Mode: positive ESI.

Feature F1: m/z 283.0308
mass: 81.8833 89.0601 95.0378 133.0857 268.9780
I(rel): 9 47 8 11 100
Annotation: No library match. Formula: undetermined. Retention time: 110 s.

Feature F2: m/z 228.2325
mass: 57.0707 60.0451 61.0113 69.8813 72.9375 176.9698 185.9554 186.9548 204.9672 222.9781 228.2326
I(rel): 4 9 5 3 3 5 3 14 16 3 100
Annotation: Ion formula probably C14H30NO+. Retention time: 112 s.

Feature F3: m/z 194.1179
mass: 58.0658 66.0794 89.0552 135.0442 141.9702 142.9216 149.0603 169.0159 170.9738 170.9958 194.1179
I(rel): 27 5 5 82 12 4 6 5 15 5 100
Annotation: Ion formula probably C11H16NO2+. The call may need more than this one scan. Confidence 0.72. Retention time: 114 s.
Assigned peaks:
- 194.1179 C11H16NO2+ precursor
- 149.0603 C9H9O2+ (loss of C2H7N)
- 135.0442 C8H7O2+ (loss of C3H9N)
- 58.0658 C3H8N+ (loss of C8H8O2)
Ranked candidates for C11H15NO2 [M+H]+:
- Butyl 4-aminobenzoate, CCCCOC(=O)c1ccc(N)cc1 (0.17)
- none of these (0.83)

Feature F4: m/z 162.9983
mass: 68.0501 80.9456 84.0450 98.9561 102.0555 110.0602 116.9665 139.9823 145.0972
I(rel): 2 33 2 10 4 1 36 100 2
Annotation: Reads as inorganic or metal-containing ion. Confidence 0.80. Retention time: 115 s.

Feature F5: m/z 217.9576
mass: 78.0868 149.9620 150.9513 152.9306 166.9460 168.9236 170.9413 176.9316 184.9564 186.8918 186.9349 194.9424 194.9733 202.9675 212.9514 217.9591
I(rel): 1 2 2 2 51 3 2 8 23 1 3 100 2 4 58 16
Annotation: Reads as inorganic or metal-containing ion. Confidence 0.80. Retention time: 118 s.

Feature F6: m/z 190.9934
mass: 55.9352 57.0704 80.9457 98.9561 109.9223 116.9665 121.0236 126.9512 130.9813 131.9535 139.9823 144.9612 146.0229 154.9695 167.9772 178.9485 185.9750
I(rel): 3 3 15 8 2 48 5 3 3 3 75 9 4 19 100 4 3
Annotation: Reads as inorganic or metal-containing ion. Confidence 0.80. Retention time: 125 s.

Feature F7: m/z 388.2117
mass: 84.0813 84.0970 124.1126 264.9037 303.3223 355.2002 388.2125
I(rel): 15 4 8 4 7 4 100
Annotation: Ion formula probably C22H30NO5+. A better scan would help confirm this. Confidence 0.78. Retention time: 125 s.
Assigned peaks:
- 388.2125 C22H30NO5+ precursor
- 124.1126 C8H14N+
- 84.0813 C5H10N+

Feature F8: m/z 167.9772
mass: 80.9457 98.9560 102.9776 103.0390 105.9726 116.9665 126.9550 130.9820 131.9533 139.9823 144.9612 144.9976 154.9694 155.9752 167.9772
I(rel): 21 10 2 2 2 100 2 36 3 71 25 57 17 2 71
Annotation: Reads as inorganic or metal-containing ion. Confidence 0.80. Retention time: 131 s.

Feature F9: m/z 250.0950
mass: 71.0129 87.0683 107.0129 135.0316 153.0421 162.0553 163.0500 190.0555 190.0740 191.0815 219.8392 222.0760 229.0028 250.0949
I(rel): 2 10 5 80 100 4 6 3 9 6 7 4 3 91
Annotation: Reads as calcium adduct ion (CaC6H18N4O4+). Confidence 0.62. Retention time: 134 s.

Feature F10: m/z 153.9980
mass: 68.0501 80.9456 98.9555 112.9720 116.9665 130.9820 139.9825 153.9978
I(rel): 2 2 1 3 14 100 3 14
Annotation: Reads as inorganic or metal-containing ion. Confidence 0.80. Retention time: 136 s.

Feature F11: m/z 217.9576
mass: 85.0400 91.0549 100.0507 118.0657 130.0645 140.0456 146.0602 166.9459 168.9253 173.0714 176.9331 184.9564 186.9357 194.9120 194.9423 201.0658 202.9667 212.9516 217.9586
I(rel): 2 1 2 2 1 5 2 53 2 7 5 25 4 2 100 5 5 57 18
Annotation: Reads as inorganic or metal-containing ion. Confidence 0.80. Retention time: 140 s.

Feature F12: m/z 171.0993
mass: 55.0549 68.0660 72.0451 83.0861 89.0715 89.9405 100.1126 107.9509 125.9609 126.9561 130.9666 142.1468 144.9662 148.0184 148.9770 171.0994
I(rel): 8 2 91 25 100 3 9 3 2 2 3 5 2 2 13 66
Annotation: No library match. Formula: undetermined. Retention time: 142 s.

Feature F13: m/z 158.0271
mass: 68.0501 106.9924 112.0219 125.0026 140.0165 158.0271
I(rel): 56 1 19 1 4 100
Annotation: C6H8NO2S+; most likely C6H7NO2S as [M+H]+. No structure assigned. Confidence 0.86. Retention time: 142 s.
Assigned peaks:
- 158.0271 C6H8NO2S+ precursor
- 140.0165 C6H6NOS+ (loss of H2O)
- 112.0219 C5H6NS+ (loss of CH2O2)
- 68.0501 C4H6N+ (loss of C2H2O2S)

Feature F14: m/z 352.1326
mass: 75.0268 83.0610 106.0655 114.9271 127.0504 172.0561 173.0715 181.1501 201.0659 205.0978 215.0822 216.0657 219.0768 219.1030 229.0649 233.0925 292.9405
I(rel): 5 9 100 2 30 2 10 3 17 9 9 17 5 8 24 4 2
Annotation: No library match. Tentative formulas, best first: C16H22N3O4S+, score 0.87. Under C16H22N3O4S+: main product ions: 233.0925 C12H13N2O3+, 229.0649 C9H13N2O3S+, 219.0768 C11H11N2O3+, 216.0657 C12H10NO3+, 215.0822 C12H11N2O2+, 205.0978 C11H13N2O2+, 201.0659 C11H9N2O2+, 173.0715 C10H9N2O+, 127.0504 C5H7N2O2+, 106.0655 C7H8N+, 83.0610 C4H7N2+, 75.0268 C3H7S+. Retention time: 144 s.

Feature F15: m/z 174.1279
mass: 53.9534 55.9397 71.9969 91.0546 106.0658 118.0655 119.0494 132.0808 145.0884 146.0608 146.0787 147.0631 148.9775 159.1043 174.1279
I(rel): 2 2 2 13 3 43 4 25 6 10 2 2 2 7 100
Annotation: Likely 2,2,4-Trimethyl-1,2-dihydroquinoline, CC1=CC(C)(C)Nc2ccccc21 (C12H15N, [M+H]+). Confidence 0.75. Retention time: 145 s.
Assigned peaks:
- 174.1279 C12H16N+ precursor
- 159.1043 C11H13N+•
- 145.0884 C10H11N+•
- 132.0808 C9H10N+ (loss of C3H6)
- 118.0655 C8H8N+ (loss of C4H8)
- 106.0658 C7H8N+ (loss of C5H8)
- 91.0546 C7H7+ (loss of C5H9N)
Ranked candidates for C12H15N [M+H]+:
- 2,2,4-Trimethyl-1,2-dihydroquinoline, CC1=CC(C)(C)Nc2ccccc21 (0.75)
- none of these (0.25)

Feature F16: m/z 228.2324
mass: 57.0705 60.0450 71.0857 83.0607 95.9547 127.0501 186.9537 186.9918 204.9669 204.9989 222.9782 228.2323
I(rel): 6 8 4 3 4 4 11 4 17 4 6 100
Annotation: Ion formula probably C14H30NO+. Retention time: 146 s.

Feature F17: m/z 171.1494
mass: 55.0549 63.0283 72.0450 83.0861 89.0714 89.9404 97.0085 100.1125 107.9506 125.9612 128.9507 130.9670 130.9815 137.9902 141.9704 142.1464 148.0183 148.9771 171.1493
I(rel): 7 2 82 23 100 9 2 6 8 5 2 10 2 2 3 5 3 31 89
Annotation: C9H19N2O+; most likely C9H18N2O as [M+H]+. No structure assigned. Confidence 0.88. Retention time: 149 s.
Assigned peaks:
- 171.1493 C9H19N2O+ precursor
- 100.1125 C6H14N+ (loss of C3H5NO)
- 89.0714 C3H9N2O+ (loss of C6H10)
- 83.0861 C6H11+ (loss of C3H8N2O)
- 72.0450 C3H6NO+ (loss of C6H13N)
- 55.0549 C4H7+ (loss of C5H12N2O)
Ranked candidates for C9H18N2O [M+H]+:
- 3-Cyclohexyl-1,1-dimethylurea, CN(C)C(=O)NC1CCCCC1 (0.49)
- none of these (0.51)

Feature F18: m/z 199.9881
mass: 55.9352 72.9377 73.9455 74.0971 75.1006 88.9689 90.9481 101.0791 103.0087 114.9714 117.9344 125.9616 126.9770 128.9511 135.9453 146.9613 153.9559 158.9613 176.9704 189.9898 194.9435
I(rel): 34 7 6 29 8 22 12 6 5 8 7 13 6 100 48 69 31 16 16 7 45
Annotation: Reads as inorganic or metal-containing ion. Confidence 0.80. Retention time: 151 s.

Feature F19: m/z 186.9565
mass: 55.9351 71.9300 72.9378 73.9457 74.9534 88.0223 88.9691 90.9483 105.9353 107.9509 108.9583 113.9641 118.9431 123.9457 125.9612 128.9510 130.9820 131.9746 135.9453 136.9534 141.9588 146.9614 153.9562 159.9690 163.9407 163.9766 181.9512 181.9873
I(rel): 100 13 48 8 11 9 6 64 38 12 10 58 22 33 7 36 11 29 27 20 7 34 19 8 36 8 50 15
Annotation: Reads as inorganic or metal-containing ion. Confidence 0.80. Retention time: 152 s.

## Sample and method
Mass spectrometer: Q Exactive HF
Preparation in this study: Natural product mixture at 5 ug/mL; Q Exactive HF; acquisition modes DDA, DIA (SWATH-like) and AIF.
Method: data-dependent acquisition (DDA), Q Exactive HF
Material: mixture of natural product standards
Run type: standard
Dose: 5 ug/mL
Title: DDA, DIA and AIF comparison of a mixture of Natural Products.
